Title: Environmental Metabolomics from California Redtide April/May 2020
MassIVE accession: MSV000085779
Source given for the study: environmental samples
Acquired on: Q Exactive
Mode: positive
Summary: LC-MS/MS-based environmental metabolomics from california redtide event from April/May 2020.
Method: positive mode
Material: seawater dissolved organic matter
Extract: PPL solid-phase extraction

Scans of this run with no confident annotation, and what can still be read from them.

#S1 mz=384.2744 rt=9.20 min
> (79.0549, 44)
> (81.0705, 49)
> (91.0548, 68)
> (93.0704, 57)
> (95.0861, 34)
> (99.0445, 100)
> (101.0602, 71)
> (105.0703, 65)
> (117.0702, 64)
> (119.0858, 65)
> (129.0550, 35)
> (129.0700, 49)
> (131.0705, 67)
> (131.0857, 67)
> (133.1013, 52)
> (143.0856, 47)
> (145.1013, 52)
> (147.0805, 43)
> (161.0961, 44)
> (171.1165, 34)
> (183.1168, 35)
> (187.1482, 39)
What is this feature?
A weak lead: FA 20:4;O3 methyl ester, C21H34O5, [M+NH4]+.
Peak formulas, by exact mass: m/z 187.1482 C14H19+ | m/z 183.1168 C14H15+ | m/z 171.1165 C13H15+ | m/z 161.0961 C11H13O+ | m/z 147.0805 C10H11O+ | m/z 145.1013 C11H13+ | m/z 143.0856 C11H11+ | m/z 133.1013 C10H13+ | m/z 131.0857 C10H11+ | m/z 131.0705 C6H11O3+ | m/z 129.0700 C10H9+ | m/z 129.0550 C6H9O3+ | m/z 119.0858 C9H11+ | m/z 117.0702 C9H9+ | m/z 105.0703 C8H9+ | m/z 101.0602 C5H9O2+ | m/z 99.0445 C5H7O2+ | m/z 95.0861 C7H11+ | m/z 93.0704 C7H9+ | m/z 91.0548 C7H7+ | m/z 81.0705 C6H9+ | m/z 79.0549 C6H7+

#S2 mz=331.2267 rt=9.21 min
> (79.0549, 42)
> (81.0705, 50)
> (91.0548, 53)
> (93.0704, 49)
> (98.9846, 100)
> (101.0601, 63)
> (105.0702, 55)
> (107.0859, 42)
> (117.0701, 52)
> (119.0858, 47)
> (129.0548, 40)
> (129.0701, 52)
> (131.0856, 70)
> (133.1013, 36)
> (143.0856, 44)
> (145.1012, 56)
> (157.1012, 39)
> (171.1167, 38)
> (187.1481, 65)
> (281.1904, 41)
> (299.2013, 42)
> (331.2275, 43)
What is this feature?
Ion formula C21H31O3+; adduct and structure open.
Peak formulas, by exact mass: m/z 331.2275 precursor | m/z 299.2013 C20H27O2+ (loss of CH4O) | m/z 281.1904 C20H25O+ (loss of CH6O2) | m/z 187.1481 C14H19+ | m/z 171.1167 C13H15+ | m/z 157.1012 C12H13+ | m/z 145.1012 C11H13+ | m/z 143.0856 C11H11+ | m/z 133.1013 C10H13+ | m/z 131.0856 C10H11+ | m/z 129.0701 C10H9+ | m/z 129.0548 C6H9O3+ | m/z 119.0858 C9H11+ | m/z 117.0701 C9H9+ | m/z 107.0859 C8H11+ | m/z 105.0702 C8H9+ | m/z 101.0601 C5H9O2+ | m/z 93.0704 C7H9+ | m/z 91.0548 C7H7+ | m/z 81.0705 C6H9+ | m/z 79.0549 C6H7+

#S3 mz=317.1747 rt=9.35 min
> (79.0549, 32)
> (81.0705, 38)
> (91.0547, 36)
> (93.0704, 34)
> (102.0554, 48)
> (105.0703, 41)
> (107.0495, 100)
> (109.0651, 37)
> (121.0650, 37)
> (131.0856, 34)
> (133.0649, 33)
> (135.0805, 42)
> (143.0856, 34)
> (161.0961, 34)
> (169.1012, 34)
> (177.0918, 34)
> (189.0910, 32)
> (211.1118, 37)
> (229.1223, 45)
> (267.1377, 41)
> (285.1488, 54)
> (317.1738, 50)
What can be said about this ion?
Ion C19H25O4+, likely [M+H]+ of C19H24O4; structure open.
Peak formulas, by exact mass: m/z 317.1738 precursor | m/z 285.1488 C18H21O3+ (loss of CH4O) | m/z 267.1377 C18H19O2+ (loss of CH6O2) | m/z 229.1223 C15H17O2+ (loss of C4H8O2) | m/z 211.1118 C15H15O+ | m/z 189.0910 C12H13O2+ | m/z 177.0918 C11H13O2+ | m/z 169.1012 C13H13+ | m/z 161.0961 C11H13O+ | m/z 143.0856 C11H11+ | m/z 135.0805 C9H11O+ | m/z 133.0649 C9H9O+ | m/z 131.0856 C10H11+ | m/z 121.0650 C8H9O+ | m/z 109.0651 C7H9O+ | m/z 107.0495 C7H7O+ | m/z 105.0703 C8H9+ | m/z 93.0704 C7H9+ | m/z 91.0547 C7H7+ | m/z 81.0705 C6H9+ | m/z 79.0549 C6H7+

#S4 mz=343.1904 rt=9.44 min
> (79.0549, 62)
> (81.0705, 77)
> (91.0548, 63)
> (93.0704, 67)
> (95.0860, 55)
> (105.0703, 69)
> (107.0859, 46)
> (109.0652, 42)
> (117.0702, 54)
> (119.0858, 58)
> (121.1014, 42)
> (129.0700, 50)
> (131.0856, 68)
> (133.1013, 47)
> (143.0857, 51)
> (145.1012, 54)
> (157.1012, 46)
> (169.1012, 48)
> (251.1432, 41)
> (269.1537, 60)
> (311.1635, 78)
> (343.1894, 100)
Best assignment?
Ion formula C21H27O4+; adduct and structure open.
Peak formulas, by exact mass: m/z 343.1894 precursor | m/z 269.1537 C18H21O2+ (loss of C3H6O2) | m/z 251.1432 C18H19O+ (loss of C3H8O3) | m/z 169.1012 C13H13+ | m/z 157.1012 C12H13+ | m/z 145.1012 C11H13+ | m/z 143.0857 C11H11+ | m/z 133.1013 C10H13+ | m/z 131.0856 C10H11+ | m/z 129.0700 C10H9+ | m/z 121.1014 C9H13+ | m/z 119.0858 C9H11+ | m/z 117.0702 C9H9+ | m/z 109.0652 C7H9O+ | m/z 107.0859 C8H11+ | m/z 105.0703 C8H9+ | m/z 95.0860 C7H11+ | m/z 93.0704 C7H9+ | m/z 91.0548 C7H7+ | m/z 81.0705 C6H9+ | m/z 79.0549 C6H7+

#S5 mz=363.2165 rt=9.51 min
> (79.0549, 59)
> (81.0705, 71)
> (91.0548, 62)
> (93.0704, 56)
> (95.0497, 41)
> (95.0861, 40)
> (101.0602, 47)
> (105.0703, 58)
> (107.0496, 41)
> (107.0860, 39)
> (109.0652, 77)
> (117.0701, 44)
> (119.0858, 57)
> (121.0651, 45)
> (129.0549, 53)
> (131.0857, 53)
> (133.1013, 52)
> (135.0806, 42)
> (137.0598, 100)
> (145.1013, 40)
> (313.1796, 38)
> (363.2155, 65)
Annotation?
Ion C21H31O5+, likely [M+H]+ of C21H30O5; structure open.
Peak formulas, by exact mass: m/z 363.2155 precursor | m/z 313.1796 C20H25O3+ (loss of CH6O2) | m/z 145.1013 C11H13+ | m/z 137.0598 C8H9O2+ | m/z 135.0806 C9H11O+ | m/z 133.1013 C10H13+ | m/z 131.0857 C10H11+ | m/z 129.0549 C6H9O3+ | m/z 121.0651 C8H9O+ | m/z 119.0858 C9H11+ | m/z 117.0701 C9H9+ | m/z 109.0652 C7H9O+ | m/z 107.0860 C8H11+ | m/z 107.0496 C7H7O+ | m/z 105.0703 C8H9+ | m/z 101.0602 C5H9O2+ | m/z 95.0861 C7H11+ | m/z 95.0497 C6H7O+ | m/z 93.0704 C7H9+ | m/z 91.0548 C7H7+ | m/z 81.0705 C6H9+ | m/z 79.0549 C6H7+

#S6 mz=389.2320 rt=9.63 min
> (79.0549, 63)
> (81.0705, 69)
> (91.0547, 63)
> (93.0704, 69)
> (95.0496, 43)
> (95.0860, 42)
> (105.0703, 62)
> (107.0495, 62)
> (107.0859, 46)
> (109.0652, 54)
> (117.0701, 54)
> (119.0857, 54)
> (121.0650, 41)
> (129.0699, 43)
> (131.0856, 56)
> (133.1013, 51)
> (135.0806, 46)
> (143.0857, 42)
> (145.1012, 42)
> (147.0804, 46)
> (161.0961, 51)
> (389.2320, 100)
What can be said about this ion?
Ion formula probably C23H33O5+. This scan alone may not settle the call.
Peak formulas, by exact mass: m/z 389.2320 precursor | m/z 161.0961 C11H13O+ | m/z 147.0804 C10H11O+ | m/z 145.1012 C11H13+ | m/z 143.0857 C11H11+ | m/z 135.0806 C9H11O+ | m/z 133.1013 C10H13+ | m/z 131.0856 C10H11+ | m/z 129.0699 C10H9+ | m/z 121.0650 C8H9O+ | m/z 119.0857 C9H11+ | m/z 117.0701 C9H9+ | m/z 109.0652 C7H9O+ | m/z 107.0859 C8H11+ | m/z 107.0495 C7H7O+ | m/z 105.0703 C8H9+ | m/z 95.0860 C7H11+ | m/z 95.0496 C6H7O+ | m/z 93.0704 C7H9+ | m/z 91.0547 C7H7+ | m/z 81.0705 C6H9+ | m/z 79.0549 C6H7+

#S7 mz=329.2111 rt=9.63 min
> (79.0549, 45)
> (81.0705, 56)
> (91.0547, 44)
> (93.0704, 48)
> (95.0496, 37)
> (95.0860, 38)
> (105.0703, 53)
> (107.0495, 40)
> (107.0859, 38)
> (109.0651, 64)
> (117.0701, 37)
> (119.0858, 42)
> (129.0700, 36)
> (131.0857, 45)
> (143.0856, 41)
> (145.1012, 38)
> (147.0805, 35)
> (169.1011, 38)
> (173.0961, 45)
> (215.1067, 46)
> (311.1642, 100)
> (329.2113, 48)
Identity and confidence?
Ion formula C21H29O3+; adduct and structure open.
Peak formulas, by exact mass: m/z 329.2113 precursor | m/z 215.1067 C14H15O2+ | m/z 173.0961 C12H13O+ | m/z 169.1011 C13H13+ | m/z 147.0805 C10H11O+ | m/z 145.1012 C11H13+ | m/z 143.0856 C11H11+ | m/z 131.0857 C10H11+ | m/z 129.0700 C10H9+ | m/z 119.0858 C9H11+ | m/z 117.0701 C9H9+ | m/z 109.0651 C7H9O+ | m/z 107.0859 C8H11+ | m/z 107.0495 C7H7O+ | m/z 105.0703 C8H9+ | m/z 95.0860 C7H11+ | m/z 95.0496 C6H7O+ | m/z 93.0704 C7H9+ | m/z 91.0547 C7H7+ | m/z 81.0705 C6H9+ | m/z 79.0549 C6H7+

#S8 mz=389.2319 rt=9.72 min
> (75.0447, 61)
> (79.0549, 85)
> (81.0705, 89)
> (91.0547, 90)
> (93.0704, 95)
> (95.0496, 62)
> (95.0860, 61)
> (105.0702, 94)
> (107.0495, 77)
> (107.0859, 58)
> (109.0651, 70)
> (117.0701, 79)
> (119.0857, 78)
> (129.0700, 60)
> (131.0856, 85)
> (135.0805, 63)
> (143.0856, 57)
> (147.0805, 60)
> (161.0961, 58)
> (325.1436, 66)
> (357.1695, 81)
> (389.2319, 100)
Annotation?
Ion formula probably C23H33O5+. This scan alone may not settle the call.
Peak formulas, by exact mass: m/z 389.2319 precursor | m/z 161.0961 C11H13O+ | m/z 147.0805 C10H11O+ | m/z 143.0856 C11H11+ | m/z 135.0805 C9H11O+ | m/z 131.0856 C10H11+ | m/z 129.0700 C10H9+ | m/z 119.0857 C9H11+ | m/z 117.0701 C9H9+ | m/z 109.0651 C7H9O+ | m/z 107.0859 C8H11+ | m/z 107.0495 C7H7O+ | m/z 105.0702 C8H9+ | m/z 95.0860 C7H11+ | m/z 95.0496 C6H7O+ | m/z 93.0704 C7H9+ | m/z 91.0547 C7H7+ | m/z 81.0705 C6H9+ | m/z 79.0549 C6H7+ | m/z 75.0447 C3H7O2+
Chance of each structure for C23H32O5 [M+H]+: CC1CC2=CC(=O)CCC2C2CCC3(C)C(C4CC4C3(O)CCOC(=O)O)C12: 0.09 | CC12CCC3C4CCC(=O)C=C4CCC3C1C1CCC1C2(O)CCOC(=O)O: 0.03 | CCC12CCC3C4CCC(=O)C=C4CCC3C1C1CC1C2(O)CCOC(=O)O: 0.03 | other: 0.85

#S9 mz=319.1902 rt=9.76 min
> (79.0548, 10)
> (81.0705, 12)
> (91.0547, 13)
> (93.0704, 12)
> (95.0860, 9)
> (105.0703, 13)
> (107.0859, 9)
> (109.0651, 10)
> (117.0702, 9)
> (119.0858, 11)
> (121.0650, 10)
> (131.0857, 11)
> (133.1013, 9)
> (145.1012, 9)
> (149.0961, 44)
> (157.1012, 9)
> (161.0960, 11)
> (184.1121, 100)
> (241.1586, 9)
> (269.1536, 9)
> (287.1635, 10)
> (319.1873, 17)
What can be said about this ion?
Ion C19H27O4+, likely [M+H]+ of C19H26O4; structure open.
Peak formulas, by exact mass: m/z 319.1873 precursor | m/z 269.1536 C18H21O2+ (loss of CH6O2) | m/z 241.1586 C17H21O+ (loss of C2H6O3) | m/z 161.0960 C11H13O+ | m/z 157.1012 C12H13+ | m/z 149.0961 C10H13O+ | m/z 145.1012 C11H13+ | m/z 133.1013 C10H13+ | m/z 131.0857 C10H11+ | m/z 121.0650 C8H9O+ | m/z 119.0858 C9H11+ | m/z 117.0702 C9H9+ | m/z 109.0651 C7H9O+ | m/z 107.0859 C8H11+ | m/z 105.0703 C8H9+ | m/z 95.0860 C7H11+ | m/z 93.0704 C7H9+ | m/z 91.0547 C7H7+ | m/z 81.0705 C6H9+ | m/z 79.0548 C6H7+

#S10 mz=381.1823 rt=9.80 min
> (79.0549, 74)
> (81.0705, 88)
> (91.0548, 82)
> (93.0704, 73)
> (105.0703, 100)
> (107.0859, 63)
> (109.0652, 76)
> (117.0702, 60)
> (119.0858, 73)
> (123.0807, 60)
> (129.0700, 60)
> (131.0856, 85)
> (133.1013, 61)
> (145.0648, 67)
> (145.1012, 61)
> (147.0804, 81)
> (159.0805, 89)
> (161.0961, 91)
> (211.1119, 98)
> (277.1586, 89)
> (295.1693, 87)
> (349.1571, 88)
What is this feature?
Ion formula probably C22H30KO3+. Another ion of the same compound would help confirm this.
Peak formulas, by exact mass: m/z 349.1571 C21H26KO2+ (loss of CH4O) | m/z 295.1693 C20H23O2+ (loss of C2H7KO) | m/z 277.1586 C20H21O+ | m/z 211.1119 C15H15O+ | m/z 161.0961 C11H13O+ | m/z 159.0805 C11H11O+ | m/z 147.0804 C10H11O+ | m/z 145.1012 C11H13+ | m/z 145.0648 C10H9O+ | m/z 133.1013 C10H13+ | m/z 131.0856 C10H11+ | m/z 129.0700 C10H9+ | m/z 123.0807 C8H11O+ | m/z 119.0858 C9H11+ | m/z 117.0702 C9H9+ | m/z 109.0652 C7H9O+ | m/z 107.0859 C8H11+ | m/z 105.0703 C8H9+ | m/z 93.0704 C7H9+ | m/z 91.0548 C7H7+ | m/z 81.0705 C6H9+ | m/z 79.0549 C6H7+

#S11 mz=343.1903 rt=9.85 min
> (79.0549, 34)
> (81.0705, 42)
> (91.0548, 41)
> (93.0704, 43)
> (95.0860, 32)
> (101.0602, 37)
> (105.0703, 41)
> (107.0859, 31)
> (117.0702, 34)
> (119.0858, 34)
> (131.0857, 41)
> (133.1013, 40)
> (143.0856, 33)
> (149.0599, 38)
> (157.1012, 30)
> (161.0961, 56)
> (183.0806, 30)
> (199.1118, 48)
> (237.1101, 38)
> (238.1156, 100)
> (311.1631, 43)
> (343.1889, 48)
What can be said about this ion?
Ion formula C21H27O4+; adduct and structure open. This scan alone may not settle the call.
Peak formulas, by exact mass: m/z 343.1889 precursor | m/z 199.1118 C14H15O+ | m/z 183.0806 C13H11O+ | m/z 161.0961 C11H13O+ | m/z 157.1012 C12H13+ | m/z 149.0599 C9H9O2+ | m/z 143.0856 C11H11+ | m/z 133.1013 C10H13+ | m/z 131.0857 C10H11+ | m/z 119.0858 C9H11+ | m/z 117.0702 C9H9+ | m/z 107.0859 C8H11+ | m/z 105.0703 C8H9+ | m/z 101.0602 C5H9O2+ | m/z 95.0860 C7H11+ | m/z 93.0704 C7H9+ | m/z 91.0548 C7H7+ | m/z 81.0705 C6H9+ | m/z 79.0549 C6H7+

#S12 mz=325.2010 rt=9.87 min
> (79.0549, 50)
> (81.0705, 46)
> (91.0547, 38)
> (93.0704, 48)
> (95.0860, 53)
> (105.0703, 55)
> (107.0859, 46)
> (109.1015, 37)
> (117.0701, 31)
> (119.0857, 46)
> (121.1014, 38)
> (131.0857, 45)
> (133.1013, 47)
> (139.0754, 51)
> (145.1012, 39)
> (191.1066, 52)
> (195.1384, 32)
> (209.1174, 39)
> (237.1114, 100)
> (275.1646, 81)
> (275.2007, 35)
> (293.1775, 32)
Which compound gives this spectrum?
Ion formula probably C18H29O5+.
Peak formulas, by exact mass: m/z 275.1646 C17H23O3+ (loss of CH6O2) | m/z 209.1174 C12H17O3+ | m/z 195.1384 C12H19O2+ | m/z 191.1066 C12H15O2+ | m/z 145.1012 C11H13+ | m/z 139.0754 C8H11O2+ | m/z 133.1013 C10H13+ | m/z 131.0857 C10H11+ | m/z 121.1014 C9H13+ | m/z 119.0857 C9H11+ | m/z 117.0701 C9H9+ | m/z 109.1015 C8H13+ | m/z 107.0859 C8H11+ | m/z 105.0703 C8H9+ | m/z 95.0860 C7H11+ | m/z 93.0704 C7H9+ | m/z 91.0547 C7H7+ | m/z 81.0705 C6H9+ | m/z 79.0549 C6H7+

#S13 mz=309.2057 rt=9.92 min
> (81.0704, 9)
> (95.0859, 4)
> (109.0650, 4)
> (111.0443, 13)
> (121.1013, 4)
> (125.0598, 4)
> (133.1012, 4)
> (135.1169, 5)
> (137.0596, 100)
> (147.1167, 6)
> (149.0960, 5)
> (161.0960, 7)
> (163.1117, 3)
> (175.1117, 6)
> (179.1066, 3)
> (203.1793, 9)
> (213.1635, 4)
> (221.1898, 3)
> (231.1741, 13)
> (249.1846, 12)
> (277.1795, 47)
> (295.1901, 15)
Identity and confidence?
Ion C18H29O4+, likely [M+H]+ of C18H28O4; structure open.
Peak formulas, by exact mass: m/z 295.1901 C17H27O4+ (loss of CH2) | m/z 277.1795 C17H25O3+ (loss of CH4O) | m/z 249.1846 C16H25O2+ (loss of C2H4O2) | m/z 231.1741 C16H23O+ (loss of C2H6O3) | m/z 213.1635 C16H21+ (loss of C2H8O4) | m/z 203.1793 C15H23+ | m/z 175.1117 C12H15O+ | m/z 161.0960 C11H13O+ | m/z 149.0960 C10H13O+ | m/z 147.1167 C11H15+ | m/z 137.0596 C8H9O2+ | m/z 135.1169 C10H15+ | m/z 111.0443 C6H7O2+ | m/z 109.0650 C7H9O+ | m/z 81.0704 C6H9+

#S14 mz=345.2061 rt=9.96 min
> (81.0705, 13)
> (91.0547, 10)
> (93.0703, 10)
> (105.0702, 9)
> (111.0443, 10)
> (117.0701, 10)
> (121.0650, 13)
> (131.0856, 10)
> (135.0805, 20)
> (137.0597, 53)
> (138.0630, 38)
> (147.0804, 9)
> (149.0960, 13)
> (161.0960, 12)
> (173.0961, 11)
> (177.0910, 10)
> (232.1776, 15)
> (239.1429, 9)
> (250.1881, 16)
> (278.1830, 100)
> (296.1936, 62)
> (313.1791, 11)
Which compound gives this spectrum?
Ion formula C21H29O4+; adduct and structure open. Some main peaks are unassigned, so the spectrum may be mixed.

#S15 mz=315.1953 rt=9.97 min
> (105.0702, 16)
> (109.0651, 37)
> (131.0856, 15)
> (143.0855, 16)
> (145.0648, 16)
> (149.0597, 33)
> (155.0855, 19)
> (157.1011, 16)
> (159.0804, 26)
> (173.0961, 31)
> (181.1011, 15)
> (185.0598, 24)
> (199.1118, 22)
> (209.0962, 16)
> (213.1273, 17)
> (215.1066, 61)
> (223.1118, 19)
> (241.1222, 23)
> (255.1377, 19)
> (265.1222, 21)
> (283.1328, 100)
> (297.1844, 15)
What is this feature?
Ion formula C20H27O3+; adduct and structure open.
Peak formulas, by exact mass: m/z 297.1844 C20H25O2+ (loss of H2O) | m/z 255.1377 C17H19O2+ (loss of C3H8O) | m/z 241.1222 C16H17O2+ (loss of C4H10O) | m/z 215.1066 C14H15O2+ | m/z 213.1273 C15H17O+ | m/z 199.1118 C14H15O+ | m/z 185.0598 C12H9O2+ | m/z 181.1011 C14H13+ | m/z 173.0961 C12H13O+ | m/z 159.0804 C11H11O+ | m/z 157.1011 C12H13+ | m/z 155.0855 C12H11+ | m/z 149.0597 C9H9O2+ | m/z 145.0648 C10H9O+ | m/z 143.0855 C11H11+ | m/z 131.0856 C10H11+ | m/z 109.0651 C7H9O+ | m/z 105.0702 C8H9+

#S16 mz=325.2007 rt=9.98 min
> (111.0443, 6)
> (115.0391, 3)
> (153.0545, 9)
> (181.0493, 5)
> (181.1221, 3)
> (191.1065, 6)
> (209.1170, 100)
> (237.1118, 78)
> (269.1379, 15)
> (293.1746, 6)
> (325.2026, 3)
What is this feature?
Ion C18H29O5+, likely [M+H]+ of C18H28O5; structure open.
Peak formulas, by exact mass: m/z 325.2026 precursor | m/z 293.1746 C17H25O4+ (loss of CH4O) | m/z 269.1379 C14H21O5+ (loss of C4H8) | m/z 237.1118 C13H17O4+ (loss of C5H12O) | m/z 209.1170 C12H17O3+ | m/z 191.1065 C12H15O2+ | m/z 181.0493 C9H9O4+ | m/z 153.0545 C8H9O3+ | m/z 111.0443 C6H7O2+

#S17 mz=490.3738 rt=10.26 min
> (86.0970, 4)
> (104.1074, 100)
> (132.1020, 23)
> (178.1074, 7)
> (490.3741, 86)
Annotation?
[M+H]+ of C26H51NO7; probably LDGCC 16:0, CCCCCCCCCCCCCCCC(=O)OCC(O)COC(OCC[N+](C)(C)C)C(=O)[O-] or a near isomer.
Peak formulas, by exact mass: m/z 490.3741 precursor | m/z 178.1074 C7H16NO4+ | m/z 132.1020 C6H14NO2+ | m/z 104.1074 C5H14NO+ | m/z 86.0970 C5H12N+
Chance of each structure for C26H51NO7 [M+H]+: LDGCC 16:0, CCCCCCCCCCCCCCCC(=O)OCC(O)COC(OCC[N+](C)(C)C)C(=O)[O-]: 0.84 | other: 0.16

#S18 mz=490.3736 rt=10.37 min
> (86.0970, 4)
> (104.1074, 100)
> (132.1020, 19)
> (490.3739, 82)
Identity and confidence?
[M+H]+ of C26H51NO7; probably LDGCC 16:0, CCCCCCCCCCCCCCCC(=O)OCC(O)COC(OCC[N+](C)(C)C)C(=O)[O-] or a near isomer.
Peak formulas, by exact mass: m/z 490.3739 precursor | m/z 132.1020 C6H14NO2+ | m/z 104.1074 C5H14NO+
Chance of each structure for C26H51NO7 [M+H]+: LDGCC 16:0, CCCCCCCCCCCCCCCC(=O)OCC(O)COC(OCC[N+](C)(C)C)C(=O)[O-]: 0.84 | other: 0.16

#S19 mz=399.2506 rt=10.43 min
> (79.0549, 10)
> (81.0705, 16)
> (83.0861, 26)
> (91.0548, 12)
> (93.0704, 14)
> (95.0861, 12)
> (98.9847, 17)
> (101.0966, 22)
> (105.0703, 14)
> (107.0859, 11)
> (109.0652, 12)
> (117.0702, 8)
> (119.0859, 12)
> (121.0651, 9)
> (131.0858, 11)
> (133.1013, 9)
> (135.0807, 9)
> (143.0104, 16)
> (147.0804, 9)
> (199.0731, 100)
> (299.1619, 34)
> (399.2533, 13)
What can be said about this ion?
Likely Tri(butoxyethyl)phosphate, CCCCOCCOP(=O)(OCCOCCCC)OCCOCCCC (C18H39O7P, [M+H]+). Class: Organic phosphoric acids and derivatives.
Peak formulas, by exact mass: m/z 399.2533 precursor | m/z 299.1619 C12H28O6P+ (*OP(=O)(OCCOCCCC)OCCOCCCC) | m/z 199.0731 C6H16O5P+ | m/z 147.0804 C10H11O+ | m/z 143.0104 C2H8O5P+ | m/z 135.0807 C9H11O+ | m/z 133.1013 C10H13+ | m/z 131.0858 C10H11+ | m/z 121.0651 C8H9O+ | m/z 119.0859 C9H11+ | m/z 117.0702 C9H9+ | m/z 109.0652 C7H9O+ | m/z 107.0859 C8H11+ | m/z 105.0703 C8H9+ | m/z 101.0966 C6H13O+ (*CCOCCCC) | m/z 98.9847 H4O4P+ | m/z 95.0861 C7H11+ | m/z 93.0704 C7H9+ | m/z 91.0548 C7H7+ | m/z 83.0861 C6H11+ | m/z 81.0705 C6H9+ | m/z 79.0549 C6H7+
Chance of each structure for C18H39O7P [M+H]+: Tri(butoxyethyl)phosphate, CCCCOCCOP(=O)(OCCOCCCC)OCCOCCCC: 0.77 | tris(6-hydroxyhexyl) phosphate, O=P(OCCCCCCO)(OCCCCCCO)OCCCCCCO: 0.06 | tris[2-(2-methylpropoxy)ethyl] phosphate, CC(C)COCCOP(=O)(OCCOCC(C)C)OCCOCC(C)C: 0.03 | other: 0.14

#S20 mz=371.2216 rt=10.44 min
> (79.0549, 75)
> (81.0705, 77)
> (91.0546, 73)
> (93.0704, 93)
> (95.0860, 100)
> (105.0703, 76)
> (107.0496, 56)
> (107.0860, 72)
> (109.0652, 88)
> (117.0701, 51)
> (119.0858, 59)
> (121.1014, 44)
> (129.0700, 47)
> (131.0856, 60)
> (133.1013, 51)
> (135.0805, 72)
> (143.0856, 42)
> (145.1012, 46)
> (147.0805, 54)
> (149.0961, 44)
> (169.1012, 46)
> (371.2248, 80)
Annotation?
By mass alone: 169.1012 C13H13+, 149.0961 C10H13O+, 145.1012 C11H13+, 143.0856 C11H11+, 135.0805 C9H11O+, 133.1013 C10H13+, 131.0856 C10H11+, 129.0700 C10H9+, 121.1014 C9H13+, 119.0858 C9H11+, 117.0701 C9H9+, 109.0652 C7H9O+, 107.0860 C8H11+, 107.0496 C7H7O+, 105.0703 C8H9+, 95.0860 C7H11+, 93.0704 C7H9+, 91.0546 C7H7+, 81.0705 C6H9+.

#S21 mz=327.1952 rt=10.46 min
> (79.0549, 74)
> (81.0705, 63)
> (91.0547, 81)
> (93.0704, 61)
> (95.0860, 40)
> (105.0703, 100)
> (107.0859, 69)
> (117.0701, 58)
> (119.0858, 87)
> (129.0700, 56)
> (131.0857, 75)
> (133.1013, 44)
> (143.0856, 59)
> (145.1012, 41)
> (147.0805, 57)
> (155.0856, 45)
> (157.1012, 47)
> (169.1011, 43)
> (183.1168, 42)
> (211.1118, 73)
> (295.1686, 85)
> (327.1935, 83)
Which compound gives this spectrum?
Precursor loses CH4O to 295.1686. By mass alone: 169.1011 C13H13+, 157.1012 C12H13+, 155.0856 C12H11+, 145.1012 C11H13+, 143.0856 C11H11+, 133.1013 C10H13+, 131.0857 C10H11+, 129.0700 C10H9+, 119.0858 C9H11+, 117.0701 C9H9+, 107.0859 C8H11+, 105.0703 C8H9+, 95.0860 C7H11+, 93.0704 C7H9+, 91.0547 C7H7+, 81.0705 C6H9+, 79.0549 C6H7+.

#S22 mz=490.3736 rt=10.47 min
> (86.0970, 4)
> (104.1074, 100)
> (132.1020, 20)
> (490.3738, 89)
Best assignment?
[M+H]+ of C26H51NO7; probably LDGCC 16:0, CCCCCCCCCCCCCCCC(=O)OCC(O)COC(OCC[N+](C)(C)C)C(=O)[O-] or a near isomer.
Peak formulas, by exact mass: m/z 490.3738 precursor | m/z 132.1020 C6H14NO2+ | m/z 104.1074 C5H14NO+
Chance of each structure for C26H51NO7 [M+H]+: LDGCC 16:0, CCCCCCCCCCCCCCCC(=O)OCC(O)COC(OCC[N+](C)(C)C)C(=O)[O-]: 0.84 | other: 0.16
